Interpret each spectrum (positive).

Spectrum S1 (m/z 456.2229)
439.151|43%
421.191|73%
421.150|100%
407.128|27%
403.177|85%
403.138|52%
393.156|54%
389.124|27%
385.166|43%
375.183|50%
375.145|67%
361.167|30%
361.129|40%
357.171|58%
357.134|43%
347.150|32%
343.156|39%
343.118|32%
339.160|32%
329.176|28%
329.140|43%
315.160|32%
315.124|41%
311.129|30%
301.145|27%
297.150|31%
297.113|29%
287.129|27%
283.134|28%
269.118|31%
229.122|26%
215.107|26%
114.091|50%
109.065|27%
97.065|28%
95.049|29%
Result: The ion is C22H34NO9+. Retention time: 5.5 min.

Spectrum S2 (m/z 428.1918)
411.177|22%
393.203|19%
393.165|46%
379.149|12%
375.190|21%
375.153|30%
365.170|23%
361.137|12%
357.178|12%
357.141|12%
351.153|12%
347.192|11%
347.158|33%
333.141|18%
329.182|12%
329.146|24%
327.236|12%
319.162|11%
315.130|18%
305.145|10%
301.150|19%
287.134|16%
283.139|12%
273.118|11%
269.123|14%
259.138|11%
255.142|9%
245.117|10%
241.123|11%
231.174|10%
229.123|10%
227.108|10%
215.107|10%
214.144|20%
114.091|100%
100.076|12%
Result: Ion formula probably C20H30NO9+. Retention time: 5.5 min.
Fragment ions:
  214.144 C11H20NO3+
  215.107 C14H15O2+
  227.108 C15H15O2+
  229.123 C15H17O2+
  231.174 C16H23O+
  245.117 C15H17O3+
  269.123 C10H21O8+
  273.118 C9H21O9+
  283.139 C11H23O8+
  287.134 C10H23O9+
  301.150 C11H25O9+
  333.141 C14H23NO8+•
  347.158 C15H25NO8+•
  357.178 C17H27NO7+•
  361.137 C15H23NO9+•
  375.153 C16H25NO9+•
  375.190 C17H29NO8+•

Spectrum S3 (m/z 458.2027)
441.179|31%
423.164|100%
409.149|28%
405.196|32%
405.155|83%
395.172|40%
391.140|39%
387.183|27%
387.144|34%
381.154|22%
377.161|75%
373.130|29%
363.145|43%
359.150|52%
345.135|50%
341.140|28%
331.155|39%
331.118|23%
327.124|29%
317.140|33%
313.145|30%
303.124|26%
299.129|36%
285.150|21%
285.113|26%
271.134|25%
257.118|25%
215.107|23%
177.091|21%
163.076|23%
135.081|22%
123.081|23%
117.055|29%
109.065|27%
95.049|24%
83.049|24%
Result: Likely formula C21H28O10 ([M+NH4]+, ion C21H32NO10+). Retention time: 5.6 min.
Fragment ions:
  83.049 C5H7O+
  95.049 C6H7O+
  109.065 C7H9O+
  117.055 C5H9O3+
  123.081 C8H11O+
  135.081 C9H11O+
  163.076 C10H11O2+
  177.091 C11H13O2+
  215.107 C14H15O2+
  299.129 C18H19O4+
  327.124 C19H19O5+
  331.118 C18H19O6+
  331.155 C19H23O5+
  341.140 C20H21O5+
  359.150 C20H23O6+
  373.130 C20H21O7+
  377.161 C20H25O7+
  381.154 C19H25O8+
  387.144 C21H23O7+
  391.140 C20H23O8+
  405.155 C21H25O8+
  409.149 C20H25O9+

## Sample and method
Source given for the study: environmental samples
MS platform: Q Exactive
Preparation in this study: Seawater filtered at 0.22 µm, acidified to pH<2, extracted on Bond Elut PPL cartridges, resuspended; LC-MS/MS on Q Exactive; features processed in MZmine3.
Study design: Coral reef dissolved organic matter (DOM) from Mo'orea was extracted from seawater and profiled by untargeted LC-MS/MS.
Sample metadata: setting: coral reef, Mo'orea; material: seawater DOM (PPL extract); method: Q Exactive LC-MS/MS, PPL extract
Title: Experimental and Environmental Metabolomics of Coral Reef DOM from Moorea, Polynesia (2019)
